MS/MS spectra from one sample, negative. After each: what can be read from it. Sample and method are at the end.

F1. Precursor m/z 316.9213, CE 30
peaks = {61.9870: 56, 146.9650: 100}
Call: Probably not a sample metabolite as such: salt cluster ion, N4O12Na3-. A better scan would help confirm this. (p = 0.90). Observed at 805 s.

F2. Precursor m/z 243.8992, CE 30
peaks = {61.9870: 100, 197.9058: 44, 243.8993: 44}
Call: Likely inorganic or metal-containing ion. A better scan would help confirm this. (p = 0.77). Observed at 812 s.

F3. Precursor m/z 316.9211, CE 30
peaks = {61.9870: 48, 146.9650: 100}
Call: Probably not a sample metabolite as such: salt cluster ion, N4O12Na3-. A better scan would help confirm this. (p = 0.89). Observed at 794 s.

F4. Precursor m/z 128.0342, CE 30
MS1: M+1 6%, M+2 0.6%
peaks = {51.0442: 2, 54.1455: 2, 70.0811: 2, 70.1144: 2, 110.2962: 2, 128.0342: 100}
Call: Best ion formula, uncertain: C5H6NO3-. A better scan would help confirm this. Observed at 812 s.

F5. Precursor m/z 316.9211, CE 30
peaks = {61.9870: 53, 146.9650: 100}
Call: Probably not a sample metabolite as such: salt cluster ion, N4O12Na3-. A better scan would help confirm this. (p = 0.91). Observed at 812 s.

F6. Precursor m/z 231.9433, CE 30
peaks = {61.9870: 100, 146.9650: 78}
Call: Probably not a sample metabolite as such: salt cluster ion, N3O9Na2-. (p = 0.97). Observed at 809 s.

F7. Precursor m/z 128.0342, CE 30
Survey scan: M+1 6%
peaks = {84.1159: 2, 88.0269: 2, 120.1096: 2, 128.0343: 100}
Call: The ion is C5H6NO3-. A better scan would help confirm this. Observed at 789 s.

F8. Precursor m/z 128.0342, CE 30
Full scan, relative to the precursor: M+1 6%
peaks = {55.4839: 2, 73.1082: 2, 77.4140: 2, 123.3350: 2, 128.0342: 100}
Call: The ion is C5H6NO3-. A better scan would help confirm this. Observed at 793 s.

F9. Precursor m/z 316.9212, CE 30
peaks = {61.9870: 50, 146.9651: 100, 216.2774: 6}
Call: Probably not a sample metabolite as such: salt cluster ion, N4O12Na3-. A better scan would help confirm this. (p = 0.87). Observed at 808 s.

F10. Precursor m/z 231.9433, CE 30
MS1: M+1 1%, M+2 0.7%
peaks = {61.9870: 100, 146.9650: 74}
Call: Likely inorganic or metal-containing ion. (p = 0.80). Observed at 789 s.

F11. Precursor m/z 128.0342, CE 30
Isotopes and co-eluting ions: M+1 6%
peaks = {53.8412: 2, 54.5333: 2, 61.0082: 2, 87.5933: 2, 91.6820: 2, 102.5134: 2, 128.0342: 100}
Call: Best ion formula, uncertain: C5H6NO3-. A better scan would help confirm this. Observed at 796 s.

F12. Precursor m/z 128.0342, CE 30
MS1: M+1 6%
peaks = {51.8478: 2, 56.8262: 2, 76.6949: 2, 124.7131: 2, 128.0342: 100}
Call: Best ion formula, uncertain: C5H6NO3-. A better scan would help confirm this. Observed at 809 s.

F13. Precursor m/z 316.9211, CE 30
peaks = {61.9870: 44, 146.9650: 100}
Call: Likely inorganic or metal-containing ion. (p = 0.65). Observed at 788 s.

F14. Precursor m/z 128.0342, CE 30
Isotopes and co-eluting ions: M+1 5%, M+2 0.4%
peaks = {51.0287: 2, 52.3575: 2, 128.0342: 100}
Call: Best ion formula, uncertain: C5H6NO3-. A better scan would help confirm this. Observed at 802 s.

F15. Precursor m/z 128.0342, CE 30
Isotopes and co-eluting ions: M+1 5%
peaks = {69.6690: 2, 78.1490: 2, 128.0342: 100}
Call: Best ion formula, uncertain: C5H6NO3-. A better scan would help confirm this. Observed at 799 s.

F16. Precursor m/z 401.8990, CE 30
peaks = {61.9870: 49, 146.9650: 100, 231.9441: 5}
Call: Probably not a sample metabolite as such: salt cluster ion, N5O15Na4-. (p = 0.97). Observed at 811 s.

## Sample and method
Source: Arabidopsis thaliana
Instrument: Thermo Q Exactive HF hybrid Orbitrap
Material: plant tissue
Method: HILIC amide, negative mode
Data set: Arabidopsis Nit1 knockout metabolomics
Repository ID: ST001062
